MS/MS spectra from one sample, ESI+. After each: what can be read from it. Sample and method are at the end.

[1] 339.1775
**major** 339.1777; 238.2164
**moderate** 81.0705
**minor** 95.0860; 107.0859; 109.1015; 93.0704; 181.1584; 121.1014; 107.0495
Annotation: Composition C16H28NaO6+; not identified further. This ion alone may not settle the call. Retention time: 4.3 min.

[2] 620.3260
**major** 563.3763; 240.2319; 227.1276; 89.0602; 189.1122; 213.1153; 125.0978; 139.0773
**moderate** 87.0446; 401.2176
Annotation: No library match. Formula: undetermined. By mass alone: 89.0602 C4H9O2+, 87.0446 C4H7O2+. Commonly read as 89.0602 (polyethylene glycol unit), though other structures fit. Retention time: 4.3 min.

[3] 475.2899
**major** 475.2879 [C22H44NaO9+ (precursor)]
**moderate** 429.2822 [C21H42NaO7+ (loss of CH2O2)]
**minor** 371.2404 [C18H36NaO6+ (loss of C4H8O3)]; 430.2854; 89.0603 [C4H9O2+]; 81.0713; 95.0871; 107.0859 [C8H11+]; 101.0601 [C5H9O2+]; 99.0446 [C5H7O2+]
Annotation: Ion formula probably C22H44NaO9+. This ion alone may not settle the call. Confidence 0.68. Retention time: 4.3 min.

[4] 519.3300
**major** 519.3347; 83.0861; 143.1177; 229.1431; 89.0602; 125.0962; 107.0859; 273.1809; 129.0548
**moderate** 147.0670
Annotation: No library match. Formula: undetermined. By mass alone: 107.0859 C8H11+, 89.0602 C4H9O2+, 83.0861 C6H11+. Commonly read as 89.0602 (polyethylene glycol unit), though other structures fit. Retention time: 4.4 min.

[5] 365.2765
**major** 365.2774 [C19H38N2NaO3+ (precursor)]; 307.2717 [C17H36N2NaO+ (loss of C2H2O2)]; 126.0527 [C4H9NNaO2+]; 262.2140 [C15H29NNaO+ (loss of C4H9NO2)]
**moderate** 240.2320 [C15H30NO+ (loss of C4H8NNaO2)]; 308.2749; 263.2175
**minor** 241.2353; 95.0860 [C7H11+]; 127.0564
Annotation: [M+Na]+ of C19H38N2O3; probably Lauramidopropyl betaine, CCCCCCCCCCCC(=O)NCCC[N+](C)(C)CC(=O)[O-] or a near isomer. Confidence 0.84. Retention time: 4.3 min.
Chance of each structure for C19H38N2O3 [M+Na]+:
Lauramidopropyl betaine, CCCCCCCCCCCC(=O)NCCC[N+](C)(C)CC(=O)[O-] 0.84
none of these 0.16

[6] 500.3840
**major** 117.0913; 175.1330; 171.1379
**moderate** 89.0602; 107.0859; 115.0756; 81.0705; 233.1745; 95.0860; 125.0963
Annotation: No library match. Formula: undetermined. By mass alone: 117.0913 C6H13O2+, 115.0756 C6H11O2+, 107.0859 C8H11+, 95.0860 C7H11+, 89.0602 C4H9O2+, 81.0705 C6H9+. Commonly read as 89.0602 (polyethylene glycol unit), though other structures fit. Retention time: 4.3 min.

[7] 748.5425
**major** 133.0860; 115.0756 [C6H11O2+]; 117.0912 [C6H13O2+]; 173.1172 [C9H17O3+]; 75.0447 [C3H7O2+]; 191.1277 [C9H19O4+]; 240.2321 [C15H30NO+]
**moderate** 113.0600 [C6H9O2+]; 99.0808 [C6H11O+]; 89.0602 [C4H9O2+]
Annotation: Ion formula probably C36H78NO14+. A better scan would help confirm this. Confidence 0.79. Retention time: 4.4 min.

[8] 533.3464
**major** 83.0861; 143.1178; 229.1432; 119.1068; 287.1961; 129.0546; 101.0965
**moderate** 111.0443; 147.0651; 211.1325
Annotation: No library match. Formula: undetermined. By mass alone: 119.1068 C6H15O2+, 111.0443 C6H7O2+, 101.0965 C6H13O+, 83.0861 C6H11+. Retention time: 4.4 min.

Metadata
Organism: Homo sapiens
Instrument: Q Exactive
Preparation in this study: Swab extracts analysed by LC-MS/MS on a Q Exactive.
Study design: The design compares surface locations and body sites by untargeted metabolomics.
Area: right
Material: skin swab
Title: MS Human habitat Group 3
Accession: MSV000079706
